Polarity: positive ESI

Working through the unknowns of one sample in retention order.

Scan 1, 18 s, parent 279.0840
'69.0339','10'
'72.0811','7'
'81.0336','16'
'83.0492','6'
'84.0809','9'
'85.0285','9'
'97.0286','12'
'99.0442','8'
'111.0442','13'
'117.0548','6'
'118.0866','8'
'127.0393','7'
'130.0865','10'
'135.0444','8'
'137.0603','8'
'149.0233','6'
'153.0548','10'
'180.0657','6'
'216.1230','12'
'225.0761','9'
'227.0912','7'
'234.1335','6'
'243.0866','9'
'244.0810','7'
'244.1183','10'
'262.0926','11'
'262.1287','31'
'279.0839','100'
Fragments with one fitting formula: 153.0548 C8H9O3+, 137.0603 C8H9O2+, 130.0865 C6H12NO2+, 127.0393 C6H7O3+, 118.0866 C5H12NO2+, 117.0548 C5H9O3+, 111.0442 C6H7O2+, 99.0442 C5H7O2+, 97.0286 C5H5O2+, 85.0285 C4H5O2+, 84.0809 C5H10N+, 83.0492 C5H7O+, 81.0336 C5H5O+, 72.0811 C4H10N+, 69.0339 C4H5O+. Commonly read as 84.0809 (lysine or pipecolate immonium), though other structures fit.

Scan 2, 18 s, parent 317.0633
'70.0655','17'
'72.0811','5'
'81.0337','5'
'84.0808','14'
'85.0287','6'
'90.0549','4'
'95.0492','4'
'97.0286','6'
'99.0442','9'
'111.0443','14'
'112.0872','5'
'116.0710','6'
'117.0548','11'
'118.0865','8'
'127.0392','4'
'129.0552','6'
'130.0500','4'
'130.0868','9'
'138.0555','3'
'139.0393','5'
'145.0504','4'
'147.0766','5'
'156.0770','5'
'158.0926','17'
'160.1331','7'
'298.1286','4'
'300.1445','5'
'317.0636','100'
Fragments with one fitting formula: 158.0926 C6H12N3O2+, 156.0770 C6H10N3O2+, 147.0766 C5H11N2O3+, 139.0393 C7H7O3+, 138.0555 C7H8NO2+, 130.0868 C6H12NO2+, 130.0500 C5H8NO3+, 129.0552 C6H9O3+, 127.0392 C6H7O3+, 118.0865 C5H12NO2+, 117.0548 C5H9O3+, 116.0710 C5H10NO2+, 112.0872 C5H10N3+, 111.0443 C6H7O2+, 99.0442 C5H7O2+, 97.0286 C5H5O2+, 95.0492 C6H7O+, 90.0549 C3H8NO2+, 85.0287 C4H5O2+, 84.0808 C5H10N+, 81.0337 C5H5O+, 72.0811 C4H10N+, 70.0655 C4H8N+. Commonly read as 84.0808 (lysine or pipecolate immonium), 70.0655 (proline immonium), though other structures fit.

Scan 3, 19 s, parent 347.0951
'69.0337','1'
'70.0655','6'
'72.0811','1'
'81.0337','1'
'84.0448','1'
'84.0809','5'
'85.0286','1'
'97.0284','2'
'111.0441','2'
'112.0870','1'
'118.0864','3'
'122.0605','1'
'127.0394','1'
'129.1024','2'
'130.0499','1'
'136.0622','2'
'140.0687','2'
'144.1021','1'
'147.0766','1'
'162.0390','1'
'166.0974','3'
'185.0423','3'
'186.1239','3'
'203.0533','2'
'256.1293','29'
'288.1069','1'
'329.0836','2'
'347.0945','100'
Fragments with one fitting formula: 166.0974 C8H12N3O+, 136.0622 C5H6N5+, 129.1024 C6H13N2O+, 118.0864 C5H12NO2+, 111.0441 C6H7O2+, 97.0284 C5H5O2+, 84.0809 C5H10N+, 70.0655 C4H8N+. Commonly read as 84.0809 (lysine or pipecolate immonium), 70.0655 (proline immonium), though other structures fit.
